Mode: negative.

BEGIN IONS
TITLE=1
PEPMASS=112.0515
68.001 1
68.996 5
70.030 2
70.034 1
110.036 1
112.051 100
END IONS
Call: Composition C4H6N3O-; not identified further. Retention 1345 s. Energy setting: 40.

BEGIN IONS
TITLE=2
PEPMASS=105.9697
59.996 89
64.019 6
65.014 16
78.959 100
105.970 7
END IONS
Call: Mass differences fit HCN to 78.959. The spectrum may be mixed. Retention 1348 s. Energy setting: 40.

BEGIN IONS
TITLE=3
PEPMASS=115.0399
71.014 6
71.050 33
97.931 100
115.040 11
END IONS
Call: C5H7O3-; most likely C5H8O3 as [M-H]-. No structure assigned. The spectrum may be mixed. Retention 1340 s. Energy setting: 40.

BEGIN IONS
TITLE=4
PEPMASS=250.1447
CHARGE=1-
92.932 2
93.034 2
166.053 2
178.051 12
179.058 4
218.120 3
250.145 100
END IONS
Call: C14H20NO3-; most likely C14H21NO3 as [M-H]-. No structure assigned. A better scan would help confirm this. Retention 1342 s. Energy setting: 40.
Assigned peaks: 250.145 precursor | 178.051 C9H8NO3- loss of C5H12 | 93.034 C6H5O-

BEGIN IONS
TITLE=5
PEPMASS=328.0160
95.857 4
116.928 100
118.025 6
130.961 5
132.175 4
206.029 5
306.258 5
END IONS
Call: Likely inorganic or metal-containing ion. Retention 1346 s. Energy setting: 40.

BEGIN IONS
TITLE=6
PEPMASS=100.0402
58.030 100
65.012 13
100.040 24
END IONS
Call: C4H6NO2-; most likely C4H7NO2 as [M-H]-. No structure assigned. A better scan would help confirm this. The spectrum may be mixed. Retention 1348 s. Energy setting: 40.
Structure candidates for C4H7NO2 [M-H]-, most likely first: Diacetamide, CC(=O)NC(C)=O 0.31 | not listed 0.69
Assigned peaks: 100.040 precursor | 58.030 C2H4NO- loss of C2H2O

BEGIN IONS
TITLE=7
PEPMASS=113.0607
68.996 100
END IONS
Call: C6H9O2-; most likely C6H10O2 as [M-H]-. No structure assigned. Some main peaks are unassigned, so the spectrum may be mixed. The spectrum may be mixed. Retention 1346 s. Energy setting: 40.

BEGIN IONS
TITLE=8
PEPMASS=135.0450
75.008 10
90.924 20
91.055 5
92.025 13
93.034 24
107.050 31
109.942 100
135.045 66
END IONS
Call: C8H7O2-; most likely C8H8O2 as [M-H]-. No structure assigned. The spectrum may be mixed. Retention 1344 s. Energy setting: 40.

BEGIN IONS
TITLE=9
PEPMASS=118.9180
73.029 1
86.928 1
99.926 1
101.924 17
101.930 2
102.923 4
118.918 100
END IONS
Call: Likely inorganic or metal-containing ion. The spectrum may be mixed. Retention 1343 s. Energy setting: 40.

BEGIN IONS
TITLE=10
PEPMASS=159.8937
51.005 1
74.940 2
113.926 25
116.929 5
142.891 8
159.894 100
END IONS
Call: Likely inorganic or metal-containing ion. Retention 1340 s. Energy setting: 40.

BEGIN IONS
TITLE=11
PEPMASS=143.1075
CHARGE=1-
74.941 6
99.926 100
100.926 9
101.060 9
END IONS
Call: C8H15O2-; most likely C8H16O2 as [M-H]-. No structure assigned. Some main peaks are unassigned, so the spectrum may be mixed. Retention 1345 s. Energy setting: 40.

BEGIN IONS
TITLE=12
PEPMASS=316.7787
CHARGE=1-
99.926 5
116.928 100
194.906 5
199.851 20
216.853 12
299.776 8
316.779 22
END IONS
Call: Likely inorganic or metal-containing ion. Retention 1350 s. Energy setting: 40.

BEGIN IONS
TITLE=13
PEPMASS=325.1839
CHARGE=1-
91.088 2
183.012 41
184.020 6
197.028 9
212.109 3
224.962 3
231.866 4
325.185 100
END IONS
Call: Tentatively 4-dodecan-6-ylbenzenesulfonic acid, CCCCCCC(CCCCC)c1ccc(S(=O)(=O)O)cc1 or a related isomer (C18H30O3S, [M-H]-). Retention 1343 s. Energy setting: 40.
Structure candidates for C18H30O3S [M-H]-, most likely first: 4-dodecan-3-ylbenzenesulfonic acid, CCCCCCCCCC(CC)c1ccc(S(=O)(=O)O)cc1 0.30 | 4-dodecan-2-ylbenzenesulfonic acid, CCCCCCCCCCC(C)c1ccc(S(=O)(=O)O)cc1 0.09 | 4-dodecan-6-ylbenzenesulfonic acid, CCCCCCC(CCCCC)c1ccc(S(=O)(=O)O)cc1 0.03 | 4-(4,6,8-trimethylnonan-3-yl)benzenesulfonic acid, CCC(c1ccc(S(=O)(=O)O)cc1)C(C)CC(C)CC(C)C 0.03 | not listed 0.55
Assigned peaks: 325.185 precursor | 197.028 C9H9O3S- | 184.020 C8H8O3S-• | 183.012 C8H7O3S-

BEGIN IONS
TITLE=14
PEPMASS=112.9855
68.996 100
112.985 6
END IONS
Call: Tentatively Trifluoroacetic acid, O=C(O)C(F)(F)F or a related isomer (C2HF3O2, [M-H]-). Class: Carboxylic acids and derivatives. Retention 1343 s. Energy setting: 40.
Structure candidates for C2HF3O2 [M-H]-, most likely first: Trifluoroacetic acid, O=C(O)C(F)(F)F 0.49 | not listed 0.51
Assigned peaks: 112.985 precursor | 68.996 CF3- loss of CO2

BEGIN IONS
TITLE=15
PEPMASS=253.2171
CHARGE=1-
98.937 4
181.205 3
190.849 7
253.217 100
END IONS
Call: Composition C16H29O2-; not identified further. Retention 1345 s. Energy setting: 40.

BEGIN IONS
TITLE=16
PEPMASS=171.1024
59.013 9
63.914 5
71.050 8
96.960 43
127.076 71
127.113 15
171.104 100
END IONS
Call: Best ion formula, uncertain: C9H15O3-. The spectrum may be mixed. Retention 1342 s. Energy setting: 40.
Assigned peaks: 171.104 precursor | 127.113 C8H15O- loss of CO2 | 127.076 C7H11O2- loss of C2H4O | 71.050 C4H7O- | 59.013 C2H3O2-

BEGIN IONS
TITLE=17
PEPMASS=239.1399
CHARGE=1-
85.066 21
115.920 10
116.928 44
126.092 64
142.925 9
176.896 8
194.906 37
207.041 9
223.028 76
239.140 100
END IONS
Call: By mass alone: 126.092 C7H12NO-, 85.066 C5H9O-. The spectrum may be mixed. Retention 1347 s. Energy setting: 40.

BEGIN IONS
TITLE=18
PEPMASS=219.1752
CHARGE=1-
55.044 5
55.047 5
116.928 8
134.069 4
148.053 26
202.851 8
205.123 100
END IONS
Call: Best ion formula, uncertain: C15H23O-. Some main peaks are unassigned, so the spectrum may be mixed. Retention 1348 s. Energy setting: 40.

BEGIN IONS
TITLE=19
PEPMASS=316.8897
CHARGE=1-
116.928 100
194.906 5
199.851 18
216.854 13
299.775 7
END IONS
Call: Likely inorganic or metal-containing ion. The spectrum may be mixed. Retention 1346 s. Energy setting: 40.

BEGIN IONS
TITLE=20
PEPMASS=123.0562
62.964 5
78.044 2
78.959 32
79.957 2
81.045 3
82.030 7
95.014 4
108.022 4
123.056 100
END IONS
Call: C6H7N2O-; most likely C6H8N2O as [M-H]-. No structure assigned. The spectrum may be mixed. Retention 1347 s. Energy setting: 40.

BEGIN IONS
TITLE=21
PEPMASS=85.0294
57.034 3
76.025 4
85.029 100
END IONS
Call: Composition C4H5O2-; not identified further. This ion alone may not settle the call. Retention 1342 s. Energy setting: 40.

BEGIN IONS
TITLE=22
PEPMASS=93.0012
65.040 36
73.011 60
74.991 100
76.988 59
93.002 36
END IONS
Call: Best ion formula, uncertain: C2H5O2S-. This ion alone may not settle the call. The spectrum may be mixed. Retention 1344 s. Energy setting: 40.

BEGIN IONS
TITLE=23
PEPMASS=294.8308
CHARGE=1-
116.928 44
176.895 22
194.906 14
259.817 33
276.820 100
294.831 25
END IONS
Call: Likely inorganic or metal-containing ion. Retention 1346 s. Energy setting: 40.

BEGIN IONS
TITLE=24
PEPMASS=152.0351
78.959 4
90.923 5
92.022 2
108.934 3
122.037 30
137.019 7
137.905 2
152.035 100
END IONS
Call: C7H6NO3-; most likely C7H7NO3 as [M-H]-. No structure assigned. Retention 1349 s. Energy setting: 40.

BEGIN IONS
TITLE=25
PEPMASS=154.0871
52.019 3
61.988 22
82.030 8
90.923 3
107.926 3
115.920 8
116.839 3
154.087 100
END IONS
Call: Best ion formula, uncertain: C8H12NO2-. Retention 1349 s. Energy setting: 40.

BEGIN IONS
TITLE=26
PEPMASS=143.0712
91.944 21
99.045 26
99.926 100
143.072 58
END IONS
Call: Best ion formula, uncertain: C7H11O3-. The spectrum may be mixed. Retention 1343 s. Energy setting: 40.

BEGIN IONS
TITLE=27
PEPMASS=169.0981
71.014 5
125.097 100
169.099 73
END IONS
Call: Composition C8H13N2O2-; not identified further. The spectrum may be mixed. Retention 1340 s. Energy setting: 40.

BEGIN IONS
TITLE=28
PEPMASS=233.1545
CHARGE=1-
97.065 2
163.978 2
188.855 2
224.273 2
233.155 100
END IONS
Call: Composition C15H21O2-; not identified further. Retention 1343 s. Energy setting: 40.

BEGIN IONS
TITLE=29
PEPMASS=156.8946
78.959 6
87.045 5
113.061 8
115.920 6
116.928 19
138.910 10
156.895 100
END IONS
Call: Likely inorganic or metal-containing ion. The spectrum may be mixed. Retention 1345 s. Energy setting: 40.

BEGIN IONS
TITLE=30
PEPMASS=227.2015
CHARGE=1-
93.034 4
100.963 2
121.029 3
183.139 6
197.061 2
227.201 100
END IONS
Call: C14H27O2-; most likely C14H28O2 as [M-H]-. No structure assigned. Retention 1347 s. Energy setting: 40.

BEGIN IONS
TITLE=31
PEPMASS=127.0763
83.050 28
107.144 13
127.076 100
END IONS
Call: C7H11O2-; most likely C7H12O2 as [M-H]-. No structure assigned. A better scan would help confirm this. The spectrum may be mixed. Retention 1342 s. Energy setting: 40.
Structure candidates for C7H12O2 [M-H]-, most likely first: Cyclohexanecarboxylic acid, O=C(O)C1CCCCC1 0.30 | 2-heptenoic acid, CCCCC=CC(=O)O 0.13 | 3-Methyl-2-hexenoic acid, CCCC(C)=CC(=O)O 0.06 | not listed 0.51
Assigned peaks: 127.076 precursor | 83.050 C5H7O- loss of C2H4O

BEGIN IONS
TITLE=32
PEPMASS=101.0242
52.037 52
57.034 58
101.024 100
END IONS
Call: Composition C4H5O3-; not identified further. A better scan would help confirm this. The spectrum may be mixed. Retention 1347 s. Energy setting: 40.
Assigned peaks: 101.024 precursor | 57.034 C3H5O- loss of CO2

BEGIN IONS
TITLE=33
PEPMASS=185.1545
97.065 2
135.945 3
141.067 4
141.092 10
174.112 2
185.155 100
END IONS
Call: C11H21O2-; most likely C11H22O2 as [M-H]-. No structure assigned. Retention 1344 s. Energy setting: 40.
Structure candidates for C11H22O2 [M-H]-, most likely first: 2-Hexyl-4,5-dimethyl-1,3-dioxolane, CCCCCCC1OC(C)C(C)O1 0.14 | not listed 0.86
Assigned peaks: 185.155 precursor | 141.092 C8H13O2- loss of C3H8 | 97.065 C6H9O- loss of C5H12O

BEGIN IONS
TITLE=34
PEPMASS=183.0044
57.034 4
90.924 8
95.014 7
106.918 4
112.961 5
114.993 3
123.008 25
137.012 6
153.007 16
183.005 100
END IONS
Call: C6H3N2O5-; most likely C6H4N2O5 as [M-H]-. No structure assigned. The spectrum may be mixed. Retention 1345 s. Energy setting: 40.

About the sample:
Mass spectrometer: Thermo Q Exactive HF-X Orbitrap
Preparation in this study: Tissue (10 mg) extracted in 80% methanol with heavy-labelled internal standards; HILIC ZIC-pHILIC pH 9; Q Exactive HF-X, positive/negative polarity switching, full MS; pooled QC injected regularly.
Run type: pooled QC
Method: data-dependent MS/MS, negative mode
Sample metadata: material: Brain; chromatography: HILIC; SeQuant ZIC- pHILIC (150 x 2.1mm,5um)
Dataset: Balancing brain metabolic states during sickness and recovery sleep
